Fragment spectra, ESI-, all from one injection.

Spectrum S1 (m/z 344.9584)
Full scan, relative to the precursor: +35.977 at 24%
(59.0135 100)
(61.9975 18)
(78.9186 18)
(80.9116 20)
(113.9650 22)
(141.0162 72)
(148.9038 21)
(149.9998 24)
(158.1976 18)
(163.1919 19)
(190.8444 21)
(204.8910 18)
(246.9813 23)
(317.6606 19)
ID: Neutral losses: H3PO4 to 246.9813. Eluted at 460 s. Collision energy 35.

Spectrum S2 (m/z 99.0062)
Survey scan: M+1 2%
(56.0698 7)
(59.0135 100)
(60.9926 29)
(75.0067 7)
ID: Reads as salt cluster ion (C2H4O3Na-). Eluted at 461 s. Collision energy 35.

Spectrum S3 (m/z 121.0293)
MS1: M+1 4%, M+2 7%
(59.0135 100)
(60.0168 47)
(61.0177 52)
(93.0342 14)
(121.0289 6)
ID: C7H5O2-; most likely C7H6O2 as [M-H]-. No structure assigned. Eluted at 461 s. Collision energy 35.

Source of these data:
Sample origin: Vibrio cholerae
MS platform: Thermo Fusion Orbitrap
Method: hilic neg
Strain: N16961 background
Material: bacterial cells
This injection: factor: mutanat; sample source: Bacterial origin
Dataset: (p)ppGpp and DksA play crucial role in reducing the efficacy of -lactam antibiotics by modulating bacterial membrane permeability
